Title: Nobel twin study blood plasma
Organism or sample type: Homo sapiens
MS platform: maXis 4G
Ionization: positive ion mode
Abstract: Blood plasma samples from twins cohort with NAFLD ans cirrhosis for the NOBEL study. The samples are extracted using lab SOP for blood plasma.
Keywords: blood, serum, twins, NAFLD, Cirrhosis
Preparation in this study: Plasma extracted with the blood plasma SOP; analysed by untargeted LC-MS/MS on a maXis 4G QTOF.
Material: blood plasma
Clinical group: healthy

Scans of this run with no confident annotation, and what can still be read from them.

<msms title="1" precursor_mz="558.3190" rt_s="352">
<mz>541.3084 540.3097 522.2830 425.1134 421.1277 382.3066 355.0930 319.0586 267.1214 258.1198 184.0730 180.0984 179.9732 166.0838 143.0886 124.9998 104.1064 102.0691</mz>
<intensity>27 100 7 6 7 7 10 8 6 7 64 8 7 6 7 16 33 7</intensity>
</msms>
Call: Ion C28H49NO8P+, likely [M+H]+ of C28H48NO8P; structure open.
Peak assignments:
104.1064 C5H14NO+
124.9998 C2H6O4P+
267.1214 C14H19O5+
540.3097 C28H47NO7P+ (loss of H2O)

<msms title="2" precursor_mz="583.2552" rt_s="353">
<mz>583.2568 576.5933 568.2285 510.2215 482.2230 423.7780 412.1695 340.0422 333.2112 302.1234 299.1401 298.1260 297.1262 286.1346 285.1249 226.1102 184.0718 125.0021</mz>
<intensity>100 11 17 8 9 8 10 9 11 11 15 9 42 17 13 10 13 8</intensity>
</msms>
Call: Ion C33H35N4O6+, likely [M+H]+ of C33H34N4O6; structure open.
Peak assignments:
226.1102 C14H14N2O+•
285.1249 C19H15N3+•
286.1346 C21H18O+•
297.1262 C22H17O+
298.1260 C12H18N4O5+•
299.1401 C20H17N3+•
340.0422 C15H8N4O6+•
412.1695 C30H22NO+ (loss of C3H13N3O5)
568.2285 C32H32N4O6+•
583.2568 precursor

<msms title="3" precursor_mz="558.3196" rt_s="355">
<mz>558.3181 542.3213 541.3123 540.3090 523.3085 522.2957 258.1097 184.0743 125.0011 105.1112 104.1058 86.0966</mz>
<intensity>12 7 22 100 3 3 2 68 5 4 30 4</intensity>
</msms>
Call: Ion formula C28H49NO8P+; adduct and structure open. A better scan would help confirm this.

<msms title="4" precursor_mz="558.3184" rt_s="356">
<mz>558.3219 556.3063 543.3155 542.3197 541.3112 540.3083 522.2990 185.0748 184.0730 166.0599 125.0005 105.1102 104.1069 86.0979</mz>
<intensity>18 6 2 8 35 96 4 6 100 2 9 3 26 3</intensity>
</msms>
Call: Ion formula C28H49NO8P+; adduct and structure open. A better scan would help confirm this.
Peak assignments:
104.1069 C5H14NO+
125.0005 C2H6O4P+
522.2990 C28H45NO6P+ (loss of 2 H2O)
540.3083 C28H47NO7P+ (loss of H2O)
558.3219 precursor

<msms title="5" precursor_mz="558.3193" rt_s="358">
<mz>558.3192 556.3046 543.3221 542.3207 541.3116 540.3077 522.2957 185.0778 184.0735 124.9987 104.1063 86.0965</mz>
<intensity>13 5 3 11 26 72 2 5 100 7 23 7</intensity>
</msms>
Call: Ion C28H49NO8P+, likely [M+H]+ of C28H48NO8P; structure open. Class: Glycerophospholipids.
Peak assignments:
86.0965 C5H12N+
104.1063 C5H14NO+
124.9987 C2H6O4P+
540.3077 C28H47NO7P+ (loss of H2O)
558.3192 precursor

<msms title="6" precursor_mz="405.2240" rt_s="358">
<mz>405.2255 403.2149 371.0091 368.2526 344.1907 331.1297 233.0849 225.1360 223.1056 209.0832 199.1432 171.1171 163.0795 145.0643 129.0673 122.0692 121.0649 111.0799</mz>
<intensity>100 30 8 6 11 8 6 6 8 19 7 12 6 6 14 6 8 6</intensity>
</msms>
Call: Best ion formula, uncertain: C21H34NaO6+. A better scan would help confirm this.

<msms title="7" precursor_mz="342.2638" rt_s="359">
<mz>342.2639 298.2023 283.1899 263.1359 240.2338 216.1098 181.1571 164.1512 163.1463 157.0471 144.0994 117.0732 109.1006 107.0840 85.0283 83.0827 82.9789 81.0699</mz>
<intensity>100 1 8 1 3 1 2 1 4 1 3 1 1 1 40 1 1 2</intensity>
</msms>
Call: Ion formula C19H36NO4+; adduct and structure open. A better scan would help confirm this.
Peak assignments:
81.0699 C6H9+
85.0283 C4H5O2+
283.1899 C16H27O4+ (loss of C3H9N)
342.2639 precursor

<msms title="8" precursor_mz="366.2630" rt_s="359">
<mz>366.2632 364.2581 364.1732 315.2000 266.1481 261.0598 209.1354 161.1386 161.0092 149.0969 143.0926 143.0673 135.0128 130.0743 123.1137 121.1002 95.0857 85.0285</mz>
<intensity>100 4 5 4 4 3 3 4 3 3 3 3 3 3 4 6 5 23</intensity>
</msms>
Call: Best ion formula, uncertain: C21H36NO4+.

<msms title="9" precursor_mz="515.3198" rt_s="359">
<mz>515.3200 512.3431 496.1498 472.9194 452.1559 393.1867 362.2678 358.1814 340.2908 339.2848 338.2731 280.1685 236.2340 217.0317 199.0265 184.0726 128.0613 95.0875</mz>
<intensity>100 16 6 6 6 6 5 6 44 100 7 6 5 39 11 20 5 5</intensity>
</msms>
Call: Best ion formula, uncertain: C25H48NaO9+. A better scan would help confirm this.

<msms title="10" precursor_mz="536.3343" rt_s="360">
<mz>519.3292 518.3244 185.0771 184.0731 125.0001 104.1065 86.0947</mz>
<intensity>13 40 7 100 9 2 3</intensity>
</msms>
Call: Ion C26H51NO8P+, likely [M+H]+ of C26H50NO8P; structure open.
Peak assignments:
125.0001 C2H6O4P+
518.3244 C26H49NO7P+ (loss of H2O)

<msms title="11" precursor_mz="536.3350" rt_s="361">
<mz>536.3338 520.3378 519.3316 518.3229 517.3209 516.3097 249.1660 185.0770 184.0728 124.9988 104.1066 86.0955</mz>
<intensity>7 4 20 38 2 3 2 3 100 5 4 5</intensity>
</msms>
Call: Ion C26H51NO8P+, likely [M+H]+ of C26H50NO8P; structure open.
Peak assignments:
86.0955 C5H12N+
124.9988 C2H6O4P+
518.3229 C26H49NO7P+ (loss of H2O)
536.3338 precursor

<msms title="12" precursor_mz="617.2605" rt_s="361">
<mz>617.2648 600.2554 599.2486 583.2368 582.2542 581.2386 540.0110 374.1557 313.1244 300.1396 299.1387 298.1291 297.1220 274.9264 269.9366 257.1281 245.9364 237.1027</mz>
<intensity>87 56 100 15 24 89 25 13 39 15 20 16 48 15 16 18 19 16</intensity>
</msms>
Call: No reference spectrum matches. Formula: undetermined. Neutral losses: H2O to 599.2486, 2 H2O to 581.2386.

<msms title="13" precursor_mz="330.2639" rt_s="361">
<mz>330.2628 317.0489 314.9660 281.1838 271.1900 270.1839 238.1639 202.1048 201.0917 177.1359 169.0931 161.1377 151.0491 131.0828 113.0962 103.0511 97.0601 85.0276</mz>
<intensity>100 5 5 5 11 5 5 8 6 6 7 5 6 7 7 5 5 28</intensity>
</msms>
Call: Ion C18H36NO4+, likely [M+H]+ of C18H35NO4; structure open.

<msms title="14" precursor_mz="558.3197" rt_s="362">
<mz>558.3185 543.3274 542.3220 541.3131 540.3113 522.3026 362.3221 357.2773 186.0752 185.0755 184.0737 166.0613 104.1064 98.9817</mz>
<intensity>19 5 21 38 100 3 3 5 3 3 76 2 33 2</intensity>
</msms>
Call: Ion formula C28H49NO8P+; adduct and structure open.

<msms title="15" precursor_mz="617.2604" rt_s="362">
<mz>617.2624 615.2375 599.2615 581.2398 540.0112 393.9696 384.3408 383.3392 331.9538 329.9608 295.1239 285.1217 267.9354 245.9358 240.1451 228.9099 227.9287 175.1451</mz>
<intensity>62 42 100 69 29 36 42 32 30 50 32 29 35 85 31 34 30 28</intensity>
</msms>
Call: Ion formula C33H37N4O8+; adduct and structure open. A better scan would help confirm this. Some main peaks are unassigned, so the spectrum may be mixed.

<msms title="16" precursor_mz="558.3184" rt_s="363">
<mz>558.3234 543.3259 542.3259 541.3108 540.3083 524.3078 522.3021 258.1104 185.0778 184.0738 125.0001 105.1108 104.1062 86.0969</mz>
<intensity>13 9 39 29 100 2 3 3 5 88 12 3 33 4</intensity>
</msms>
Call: Ion formula C26H50NNaO8P+; adduct and structure open. This ion alone may not settle the call.

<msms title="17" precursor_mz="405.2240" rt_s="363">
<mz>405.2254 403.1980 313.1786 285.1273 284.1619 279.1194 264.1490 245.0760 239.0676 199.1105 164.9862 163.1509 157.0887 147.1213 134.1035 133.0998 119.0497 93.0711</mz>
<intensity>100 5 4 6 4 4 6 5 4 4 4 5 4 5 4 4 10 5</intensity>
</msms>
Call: Best ion formula, uncertain: C21H34NaO6+. A better scan would help confirm this.

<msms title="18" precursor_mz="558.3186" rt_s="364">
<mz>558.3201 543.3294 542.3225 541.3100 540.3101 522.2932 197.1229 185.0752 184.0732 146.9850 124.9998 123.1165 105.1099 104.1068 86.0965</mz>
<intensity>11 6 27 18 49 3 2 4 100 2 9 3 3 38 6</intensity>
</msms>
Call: Ion C28H49NO8P+, likely [M+H]+ of C28H48NO8P; structure open. Class: Glycerophospholipids.
Peak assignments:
86.0965 C5H12N+
104.1068 C5H14NO+
124.9998 C2H6O4P+

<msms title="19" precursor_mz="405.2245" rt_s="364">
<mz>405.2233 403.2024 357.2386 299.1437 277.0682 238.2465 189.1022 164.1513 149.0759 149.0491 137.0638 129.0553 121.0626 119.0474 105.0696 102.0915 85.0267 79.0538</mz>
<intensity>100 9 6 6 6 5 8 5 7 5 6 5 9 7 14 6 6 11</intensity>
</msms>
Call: Best ion formula, uncertain: C21H34NaO6+. A better scan would help confirm this.

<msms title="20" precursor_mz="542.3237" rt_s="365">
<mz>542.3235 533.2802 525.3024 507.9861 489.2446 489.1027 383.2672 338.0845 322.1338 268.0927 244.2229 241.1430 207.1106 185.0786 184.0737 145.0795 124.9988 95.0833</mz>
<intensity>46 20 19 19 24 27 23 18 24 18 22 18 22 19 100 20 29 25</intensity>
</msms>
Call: A weak lead: LPC 20:5, C28H48NO7P, [M+H]+.

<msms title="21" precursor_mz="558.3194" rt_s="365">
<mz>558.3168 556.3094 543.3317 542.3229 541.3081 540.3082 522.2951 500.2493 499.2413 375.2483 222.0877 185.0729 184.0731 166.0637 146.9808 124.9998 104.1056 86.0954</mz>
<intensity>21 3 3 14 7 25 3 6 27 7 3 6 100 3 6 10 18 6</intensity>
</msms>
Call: Ion formula C28H49NO8P+; adduct and structure open. A better scan would help confirm this.
Peak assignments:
86.0954 C5H12N+
124.9998 C2H6O4P+
540.3082 C28H47NO7P+ (loss of H2O)

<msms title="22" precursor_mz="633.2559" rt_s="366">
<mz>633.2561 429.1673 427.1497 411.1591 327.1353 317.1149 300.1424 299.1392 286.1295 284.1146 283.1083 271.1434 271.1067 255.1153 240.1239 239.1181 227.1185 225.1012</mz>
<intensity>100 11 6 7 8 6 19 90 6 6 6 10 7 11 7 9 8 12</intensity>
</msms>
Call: Best ion formula, uncertain: C33H37N4O9+.
Peak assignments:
225.1012 C14H13N2O+
239.1181 C15H15N2O+
271.1067 C15H15N2O3+
271.1434 C16H19N2O2+
283.1083 C16H15N2O3+
299.1392 C17H19N2O3+
411.1591 C27H23O4+
427.1497 C22H23N2O7+
633.2561 precursor

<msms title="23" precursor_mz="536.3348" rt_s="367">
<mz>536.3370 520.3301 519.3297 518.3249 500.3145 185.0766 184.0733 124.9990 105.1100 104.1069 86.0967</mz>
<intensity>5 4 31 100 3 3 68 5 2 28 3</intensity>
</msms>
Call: Ion C26H51NO8P+, likely [M+H]+ of C26H50NO8P; structure open.
Peak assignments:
104.1069 C5H14NO+
124.9990 C2H6O4P+
518.3249 C26H49NO7P+ (loss of H2O)
536.3370 precursor

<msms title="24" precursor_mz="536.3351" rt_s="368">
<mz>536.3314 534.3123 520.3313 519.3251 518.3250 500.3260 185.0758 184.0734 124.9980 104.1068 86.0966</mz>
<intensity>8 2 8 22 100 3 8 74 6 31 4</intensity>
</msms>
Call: Ion C26H51NO8P+, likely [M+H]+ of C26H50NO8P; structure open.
Peak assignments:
86.0966 C5H12N+
104.1068 C5H14NO+
518.3250 C26H49NO7P+ (loss of H2O)
536.3314 precursor

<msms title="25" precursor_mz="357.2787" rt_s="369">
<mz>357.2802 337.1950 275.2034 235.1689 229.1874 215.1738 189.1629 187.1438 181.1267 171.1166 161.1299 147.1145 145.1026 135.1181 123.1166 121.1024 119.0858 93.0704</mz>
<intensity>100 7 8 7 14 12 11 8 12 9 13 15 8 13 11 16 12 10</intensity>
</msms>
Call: Ion formula C24H37O2+; adduct and structure open.
